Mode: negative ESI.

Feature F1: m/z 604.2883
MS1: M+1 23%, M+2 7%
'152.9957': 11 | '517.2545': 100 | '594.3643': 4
Ion C28H47NO11P-, likely [M-H]- of C28H48NO11P; structure open. Likely class: Glycerophospholipids. Estimated probability 0.80. tR 244 s. CE 30.
Candidates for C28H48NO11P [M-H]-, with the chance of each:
  CCCCCc1oc(CCCCCCCCC(=O)OC(COC(C)=O)COP(=O)(O)OCC(N)C(=O)O)c(C)c1C (in silico) (5%)
  CCCCCc1oc(CCCCCCCCC(=O)OCC(COP(=O)(O)OCC(N)C(=O)O)OC(C)=O)c(C)c1C (in silico) (5%)
  CCCc1oc(CCCCCCCCCCC(=O)OCC(COP(=O)(O)OCC(N)C(=O)O)OC(C)=O)c(C)c1C (in silico) (3%)
  not listed (87%)
Peaks:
  152.9957: C3H6O5P-
  517.2545: C25H42O9P-

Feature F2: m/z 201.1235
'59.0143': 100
The ion is C9H17N2O3-. This scan alone may not settle the call. Estimated probability 0.95. The spectrum may be mixed. tR 246 s. CE 30.
Peaks:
  59.0143: C2H3O2-

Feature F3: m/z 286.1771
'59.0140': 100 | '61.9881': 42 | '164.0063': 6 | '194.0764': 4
Best ion formula, uncertain: C13H24N3O4-. Estimated probability 0.89. tR 248 s. CE 30.
Peaks:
  59.0140: C2H3O2-

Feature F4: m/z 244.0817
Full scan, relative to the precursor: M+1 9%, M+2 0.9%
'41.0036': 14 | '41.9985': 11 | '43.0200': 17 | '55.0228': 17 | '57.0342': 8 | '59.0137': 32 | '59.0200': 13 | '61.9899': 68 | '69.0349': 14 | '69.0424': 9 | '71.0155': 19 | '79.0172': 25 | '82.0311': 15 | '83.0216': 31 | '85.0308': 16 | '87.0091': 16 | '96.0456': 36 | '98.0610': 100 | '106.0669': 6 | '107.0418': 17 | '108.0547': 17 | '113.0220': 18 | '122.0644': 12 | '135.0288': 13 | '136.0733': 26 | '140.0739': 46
The ion is C10H14NO6-. This scan alone may not settle the call. tR 249 s. CE 30.

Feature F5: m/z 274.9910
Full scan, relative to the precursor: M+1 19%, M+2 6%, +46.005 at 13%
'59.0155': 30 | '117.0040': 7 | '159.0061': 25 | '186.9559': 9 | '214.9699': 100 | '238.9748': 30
Reads as inorganic or metal-containing ion. This scan alone may not settle the call. Estimated probability 0.78. tR 250 s. CE 30.

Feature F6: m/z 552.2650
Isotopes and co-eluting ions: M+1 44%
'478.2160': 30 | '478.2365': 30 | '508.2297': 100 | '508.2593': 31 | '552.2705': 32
Ion C25H38N5O9-, likely [M-H]- of C25H39N5O9; structure open. This scan alone may not settle the call. Estimated probability 0.71. tR 250 s. CE 30.
Peaks:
  478.2160: C23H32N3O8-
  508.2297: C24H34N3O9-
  552.2705: precursor

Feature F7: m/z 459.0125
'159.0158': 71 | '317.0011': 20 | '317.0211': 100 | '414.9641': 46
Reads as inorganic or metal-containing ion. This scan alone may not settle the call. Estimated probability 0.78. tR 251 s. CE 30.

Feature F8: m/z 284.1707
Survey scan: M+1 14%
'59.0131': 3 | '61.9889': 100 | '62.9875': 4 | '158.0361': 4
Formula candidates: C11H26NO7- (68% of fragment height). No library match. tR 253 s. CE 30.

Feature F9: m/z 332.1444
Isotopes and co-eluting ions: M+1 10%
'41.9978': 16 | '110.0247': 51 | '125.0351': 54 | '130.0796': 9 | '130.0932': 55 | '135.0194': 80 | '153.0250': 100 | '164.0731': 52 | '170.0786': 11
Fragments with one fitting formula: 125.0351 C5H5N2O2-, 110.0247 C5H4NO2-. No confident formula. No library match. tR 253 s. CE 30.

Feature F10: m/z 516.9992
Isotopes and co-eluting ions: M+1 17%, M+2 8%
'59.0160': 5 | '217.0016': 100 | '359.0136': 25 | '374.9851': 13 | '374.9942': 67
Reads as metal adduct ion. Estimated probability 0.51. tR 253 s. CE 30.

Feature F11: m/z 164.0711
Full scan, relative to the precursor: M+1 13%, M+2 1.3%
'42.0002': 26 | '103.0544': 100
Ion C9H10NO2-, likely [M-H]- of C9H11NO2; structure open. Estimated probability 0.86. tR 253 s. CE 30.
Peaks:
  103.0544: C8H7-

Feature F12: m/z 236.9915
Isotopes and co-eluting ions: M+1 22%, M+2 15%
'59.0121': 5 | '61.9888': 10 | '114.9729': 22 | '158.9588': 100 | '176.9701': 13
Reads as inorganic or metal-containing ion. Estimated probability 0.80. tR 257 s. CE 30.

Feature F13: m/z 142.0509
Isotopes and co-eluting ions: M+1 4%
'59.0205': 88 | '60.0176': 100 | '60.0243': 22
Best ion formula, uncertain: C6H8NO3-. This scan alone may not settle the call. Some main peaks are unassigned, so the spectrum may be mixed. tR 258 s. CE 30.

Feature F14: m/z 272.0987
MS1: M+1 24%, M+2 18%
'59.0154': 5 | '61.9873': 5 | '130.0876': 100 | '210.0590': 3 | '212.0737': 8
No confident formula. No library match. tR 258 s. CE 30.

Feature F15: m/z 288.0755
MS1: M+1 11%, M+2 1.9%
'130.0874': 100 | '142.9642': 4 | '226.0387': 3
Formula candidates: C8H20NO6P2- (73% of fragment height); C8H18NO8S- (73% of fragment height). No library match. tR 258 s. CE 30.

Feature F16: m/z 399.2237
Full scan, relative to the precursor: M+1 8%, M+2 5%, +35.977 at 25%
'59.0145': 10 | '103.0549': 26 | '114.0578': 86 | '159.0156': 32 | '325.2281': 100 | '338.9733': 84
The ion is C18H31N4O6-. This scan alone may not settle the call. Some main peaks are unassigned, so the spectrum may be mixed. tR 259 s. CE 30.

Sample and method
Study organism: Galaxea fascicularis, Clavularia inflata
Instrument: ABI Sciex 6600 TripleTOF
Method: HILIC, negative mode
Time: 72 h
Material: whole coral holobiont
Treatment: heat stress (33 °C)
Sample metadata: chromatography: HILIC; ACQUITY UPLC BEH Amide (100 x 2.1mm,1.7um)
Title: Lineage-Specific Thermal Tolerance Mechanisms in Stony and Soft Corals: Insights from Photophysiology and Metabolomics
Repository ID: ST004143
